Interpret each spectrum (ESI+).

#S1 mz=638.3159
232.1698	1	C15H22NO+
331.2023	2
347.1589	1
518.2963	4
608.3060	13	C30H43N5NaO7+
608.3422	1
609.3082	2
620.3076	1	C31H43N5NaO7+
638.3161	100	C31H45N5NaO8+ (precursor)
Annotation: Ion formula probably C31H45N5NaO8+. Elutes at 4.6 min.
Structure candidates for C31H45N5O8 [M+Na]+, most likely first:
- CCOC(=O)C=CC(CC(C)C)NC(=O)CC1NC(=O)C(CO)NC(=O)C(C(C)C)NC(=O)C(Cc2ccccc2)NC1=O (0.32)
- CCOC(=O)C=CC(CC(C)C)NC(=O)C1CC(=O)NC(Cc2ccccc2)C(=O)NC(C(C)C)C(=O)NC(CO)C(=O)N1 (0.20)
- none of these (0.48)

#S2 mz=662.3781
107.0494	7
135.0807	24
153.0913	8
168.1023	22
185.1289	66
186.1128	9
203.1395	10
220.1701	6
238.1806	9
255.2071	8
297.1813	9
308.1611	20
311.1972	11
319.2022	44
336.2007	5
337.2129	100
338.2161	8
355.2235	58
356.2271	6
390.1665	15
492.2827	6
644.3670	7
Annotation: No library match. No confident formula. Small ions: 135.0807 C9H11O+, 107.0494 C7H7O+. Elutes at 4.6 min.

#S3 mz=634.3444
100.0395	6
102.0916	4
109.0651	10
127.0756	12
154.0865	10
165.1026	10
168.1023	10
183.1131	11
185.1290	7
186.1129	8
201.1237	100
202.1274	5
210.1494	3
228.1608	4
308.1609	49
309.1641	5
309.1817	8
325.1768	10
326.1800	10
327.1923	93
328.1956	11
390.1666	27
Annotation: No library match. No confident formula. Small ions: 165.1026 C9H13N2O+, 154.0865 C8H12NO2+, 127.0756 C7H11O2+, 109.0651 C7H9O+, 100.0395 C4H6NO2+. Elutes at 4.7 min.

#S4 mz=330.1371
105.0701	5	C8H9+
107.0494	3
107.0857	6	C8H11+
118.0323	12	C4H8NOS+
121.1014	24	C9H13+
122.0272	100	C3H8NO2S+
131.0857	24	C10H11+
132.0116	3
146.0273	12	C5H8NO2S+
149.0964	63	C10H13O+
150.0996	3
164.0379	42	C5H10NO3S+
167.1070	10	C10H15O2+
242.1213	20	C12H20NO2S+
270.1162	4	C13H20NO3S+
288.1269	37	C13H22NO4S+
Annotation: Ion C15H24NO5S+, likely [M+H]+ of C15H23NO5S; structure open. Elutes at 4.7 min.

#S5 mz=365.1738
118.0324	5	C4H8NOS+
121.1015	7	C9H13+
122.0273	52	C3H8NO2S+
131.0858	6	C10H11+
146.0273	10	C5H8NO2S+
149.0965	34	C10H13O+
164.0380	100	C5H10NO3S+
165.0417	3
167.1070	9	C10H15O2+
185.1176	3
242.1215	6	C12H20NO2S+
288.1271	38	C13H22NO4S+
289.1304	3
330.1378	5	C15H24NO5S+
Annotation: Ion C15H29N2O6S+, likely [M+H]+ of C15H28N2O6S; structure open. Elutes at 4.7 min.

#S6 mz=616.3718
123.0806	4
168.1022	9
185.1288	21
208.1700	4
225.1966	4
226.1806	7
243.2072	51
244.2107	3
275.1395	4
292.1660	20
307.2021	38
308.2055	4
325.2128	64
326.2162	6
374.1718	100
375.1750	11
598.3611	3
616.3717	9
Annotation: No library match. No confident formula. Elutes at 4.8 min.

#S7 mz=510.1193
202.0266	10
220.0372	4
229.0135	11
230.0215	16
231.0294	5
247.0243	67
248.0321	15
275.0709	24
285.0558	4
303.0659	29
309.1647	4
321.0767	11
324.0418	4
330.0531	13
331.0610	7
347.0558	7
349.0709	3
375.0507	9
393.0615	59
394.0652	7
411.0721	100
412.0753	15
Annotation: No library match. Ranked ion formulas (unconfirmed): C29H20NO8+, score 0.33. Elutes at 4.9 min.

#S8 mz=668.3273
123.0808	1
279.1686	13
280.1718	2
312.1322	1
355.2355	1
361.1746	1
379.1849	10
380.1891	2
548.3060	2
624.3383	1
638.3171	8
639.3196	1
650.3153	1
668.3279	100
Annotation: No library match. No confident formula. Mass differences fit CH2O to 638.3171. Small ions: 123.0808 C8H11O+. Elutes at 4.9 min.

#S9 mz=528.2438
101.0599	1	C5H9O2+
113.0599	2	C6H9O2+
123.0809	2	C8H11O+
209.0781	1
266.1295	2	C16H16N3O+
294.1247	1	C17H16N3O2+
368.1580	1
439.1948	1
481.2419	1
498.2334	24	C23H33N5NaO6+
499.2356	3
528.2440	100	C24H35N5NaO7+ (precursor)
Annotation: Ion formula probably C24H35N5NaO7+. Elutes at 5.0 min.

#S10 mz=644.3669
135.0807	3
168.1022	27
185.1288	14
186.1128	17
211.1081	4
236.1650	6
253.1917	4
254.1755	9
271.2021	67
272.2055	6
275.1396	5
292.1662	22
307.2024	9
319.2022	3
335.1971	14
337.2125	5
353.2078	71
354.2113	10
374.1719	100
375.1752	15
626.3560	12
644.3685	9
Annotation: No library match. No confident formula. Mass differences fit H2O to 626.3560. Elutes at 5.0 min.

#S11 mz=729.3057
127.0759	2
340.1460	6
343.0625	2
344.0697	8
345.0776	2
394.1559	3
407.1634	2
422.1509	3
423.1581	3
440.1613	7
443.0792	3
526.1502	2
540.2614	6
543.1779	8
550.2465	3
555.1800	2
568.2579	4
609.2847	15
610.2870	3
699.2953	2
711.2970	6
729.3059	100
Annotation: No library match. Ranked ion formulas (unconfirmed): C33H49N2O16+, score 0.24. Mass differences fit H2O to 711.2970, CH2O to 699.2953. Small ions: 127.0759 C7H11O2+. Elutes at 5.1 min.

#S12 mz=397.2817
113.0599	1	C6H9O2+
114.1028	4	C5H12N3+
115.0868	5	C5H11N2O+
123.0419	1
123.0807	1	C8H11O+
167.1433	6	C11H19O+
196.1085	2	C9H14N3O2+
209.0787	2
213.1348	1
214.1190	1	C9H16N3O3+
237.2329	9	C15H29N2+
238.2170	8	C15H28NO+
239.2207	1
255.2435	1	C15H31N2O+
280.2388	26	C16H30N3O+
281.2231	1
281.2426	2
297.2654	22	C16H33N4O+
298.2697	3
379.2711	12	C20H35N4O3+
380.2745	1
397.2817	100	C20H37N4O4+ (precursor)
Annotation: Ion C20H37N4O4+, likely [M+H]+ of C20H36N4O4; structure open. Elutes at 5.2 min.

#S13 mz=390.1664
109.0650	3	C7H9O+
112.1123	2	C7H14N+
113.0599	3	C6H9O2+
121.0285	8	C7H5O2+
121.1013	2	C9H13+
123.0805	4	C8H11O+
130.0653	3	C9H8N+
134.0602	5	C8H8NO+
162.0553	34	C9H8NO2+
169.0862	3	C9H13O3+
178.0501	5	C9H8NO3+
201.1236	4	C9H17N2O3+
213.1236	4	C10H17N2O3+
275.1396	4	C15H19N2O3+
282.2433	2
292.1523	3
308.2219	3
318.1455	30	C16H20N3O4+
332.0919	3
346.1765	5	C18H24N3O4+
372.1559	6	C19H22N3O5+
390.1668	100	C19H24N3O6+ (precursor)
Annotation: Ion formula probably C19H24N3O6+. Elutes at 5.3 min.

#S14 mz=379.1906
118.0323	5	C4H8NOS+
122.0272	54	C3H8NO2S+
135.1170	11	C10H15+
145.1015	5	C11H13+
146.0273	10	C5H8NO2S+
163.1121	28	C11H15O+
164.0379	100	C5H10NO3S+
181.1226	11	C11H17O2+
256.1369	6	C13H22NO2S+
302.1426	40	C14H24NO4S+
303.1458	4
344.1534	4
Annotation: Ion C16H31N2O6S+, likely [M+NH4]+ of C16H27NO6S; structure open. This ion alone may not settle the call. Elutes at 5.3 min.

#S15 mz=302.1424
107.0858	12	C8H11+
108.0480	4	C3H10NOS+
109.1013	5	C8H13+
113.0599	3
119.0858	9	C9H11+
121.1014	13	C9H13+
122.0273	41	C3H8NO2S+
123.0807	5	C8H11O+
125.0600	3
132.0116	31	C4H6NO2S+
135.1171	55	C10H15+
139.0755	3
145.1015	19	C11H13+
163.1121	94	C11H15O+
164.1156	6
181.1226	23	C11H17O2+
209.1175	3
238.1264	8	C13H20NOS+
238.2169	16
256.1371	28	C13H22NO2S+
284.1320	23	C14H22NO3S+
302.1426	100	C14H24NO4S+ (precursor)
Annotation: Ion C14H24NO4S+, likely [M+H]+ of C14H23NO4S; structure open. Elutes at 5.3 min.

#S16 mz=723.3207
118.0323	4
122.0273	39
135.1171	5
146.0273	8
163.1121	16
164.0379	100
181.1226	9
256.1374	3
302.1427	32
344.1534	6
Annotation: Ion formula probably C35H48N4NaO11+. This ion alone may not settle the call. Elutes at 5.3 min.

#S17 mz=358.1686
107.0857	9	C8H11+
109.1015	13	C8H13+
118.0324	12	C4H8NOS+
121.1015	6	C9H13+
122.0273	100	C3H8NO2S+
123.0806	4
125.0600	3
132.0115	3
135.0810	4
135.1171	9	C10H15+
139.0758	4
146.0273	11	C5H8NO2S+
149.1329	29	C11H17+
159.1172	10	C12H15+
164.0380	43	C5H10NO3S+
177.1278	32	C12H17O+
195.1384	8	C12H19O2+
270.1528	19	C14H24NO2S+
298.1478	4
316.1585	31	C15H26NO4S+
Annotation: Ion C17H28NO5S+, likely [M+H]+ of C17H27NO5S; structure open. Likely class: Carboxylic acids and derivatives. Elutes at 5.8 min.

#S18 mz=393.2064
109.1014	3
118.0323	5	C4H8NOS+
122.0272	56	C3H8NO2S+
135.1170	3
146.0273	11	C5H8NO2S+
149.1328	14	C11H17+
159.1172	3
164.0379	100	C5H10NO3S+
165.0414	3
177.1277	22	C12H17O+
195.1383	9	C12H19O2+
270.1527	6	C14H24NO2S+
316.1583	42	C15H26NO4S+
317.1616	4
Annotation: Ion C17H33N2O6S+, likely [M+H]+ of C17H32N2O6S; structure open. Elutes at 5.8 min.

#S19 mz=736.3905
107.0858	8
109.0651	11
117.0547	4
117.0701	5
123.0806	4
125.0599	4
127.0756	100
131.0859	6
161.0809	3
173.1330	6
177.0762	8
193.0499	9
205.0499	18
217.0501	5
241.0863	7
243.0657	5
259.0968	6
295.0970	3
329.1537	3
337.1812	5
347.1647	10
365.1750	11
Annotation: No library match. Ranked ion formulas (unconfirmed): C38H58NO13+, score 0.49. Small ions: 173.1330 C13H17+, 131.0859 C10H11+, 127.0756 C7H11O2+, 109.0651 C7H9O+, 107.0858 C8H11+. Elutes at 7.0 min.

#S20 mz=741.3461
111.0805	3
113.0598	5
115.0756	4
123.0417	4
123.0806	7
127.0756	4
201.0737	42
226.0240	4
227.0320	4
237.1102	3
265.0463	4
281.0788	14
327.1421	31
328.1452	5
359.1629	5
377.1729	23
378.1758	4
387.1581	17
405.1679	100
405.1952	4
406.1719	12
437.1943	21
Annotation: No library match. Ranked ion formulas (unconfirmed): C38H54NaO13+, score 0.11. Small ions: 123.0806 C8H11O+. Elutes at 7.0 min.

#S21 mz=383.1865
107.0857	14	C8H11+
109.1014	16	C8H13+
121.0626	15
121.1013	18	C9H13+
123.0419	35
123.0806	29	C8H11O+
131.0860	21	C10H11+
137.0574	34
159.1170	14	C12H15+
173.1330	19	C13H17+
177.0548	18	C10H9O3+
193.0497	27	C10H9O4+
205.0499	100	C11H9O4+
227.0707	16	C14H11O3+
231.0660	21	C13H11O4+
241.0862	30	C15H13O3+
243.0655	17	C14H11O4+
259.0970	28	C15H15O4+
337.1815	18	C22H25O3+
347.1648	31	C23H23O3+
365.1756	58	C23H25O4+
383.1862	37	C23H27O5+ (precursor)
Annotation: Ion formula probably C23H27O5+. Elutes at 7.0 min.

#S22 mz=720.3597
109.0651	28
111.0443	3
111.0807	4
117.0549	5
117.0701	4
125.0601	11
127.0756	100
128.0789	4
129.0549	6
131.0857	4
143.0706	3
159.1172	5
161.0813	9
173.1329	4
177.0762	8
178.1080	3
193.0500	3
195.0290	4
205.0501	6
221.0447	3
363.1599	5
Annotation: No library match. Ranked ion formulas (unconfirmed): C37H54NO13+, score 0.60. Top candidate: [M+NH4]+ of C37H50O13. Under C37H54NO13+: assigned ions: 363.1599 C23H23O4+, 205.0501 C11H9O4+, 195.0290 C9H7O5+, 177.0762 C7H13O5+, 173.1329 C13H17+, 161.0813 C7H13O4+, 159.1172 C12H15+, 131.0857 C10H11+, 129.0549 C6H9O3+, 127.0756 C7H11O2+, 125.0601 C7H9O2+, 117.0549 C5H9O3+, 111.0807 C7H11O+, 109.0651 C7H9O+. Elutes at 7.0 min.

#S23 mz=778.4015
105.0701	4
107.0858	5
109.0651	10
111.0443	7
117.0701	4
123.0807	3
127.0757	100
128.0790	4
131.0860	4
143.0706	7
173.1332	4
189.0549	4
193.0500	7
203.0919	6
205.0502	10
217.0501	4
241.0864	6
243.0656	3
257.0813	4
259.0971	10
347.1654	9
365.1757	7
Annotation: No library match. No confident formula. Small ions: 143.0706 C7H11O3+, 127.0757 C7H11O2+, 111.0443 C6H7O2+, 109.0651 C7H9O+. Elutes at 7.4 min.

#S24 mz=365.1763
101.0599	12	C5H9O2+
105.0700	11	C8H9+
107.0858	32	C8H11+
109.0649	11	C7H9O+
109.1016	14	C8H13+
113.0600	14	C6H9O2+
115.0756	12	C6H11O2+
123.0806	21	C8H11O+
173.1329	10	C13H17+
205.0500	57	C11H9O4+
217.0502	12	C12H9O4+
231.0658	13	C13H11O4+
241.0860	12	C15H13O3+
243.0662	14	C14H11O4+
257.0817	13	C15H13O4+
267.1017	10	C17H15O3+
269.0813	10	C16H13O4+
271.0970	10	C16H15O4+
329.1537	11	C23H21O2+
347.1651	35	C23H23O3+
347.2584	19
365.1754	100	C23H25O4+ (precursor)
Annotation: Ion formula probably C23H25O4+. Elutes at 7.4 min.

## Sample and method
Organism or sample type: Streptomyces sp.
Acquired on: Q Exactive
Medium: ISP-2 agar
Extract: methanol
Material: culture extract
Time: 14 days
Method: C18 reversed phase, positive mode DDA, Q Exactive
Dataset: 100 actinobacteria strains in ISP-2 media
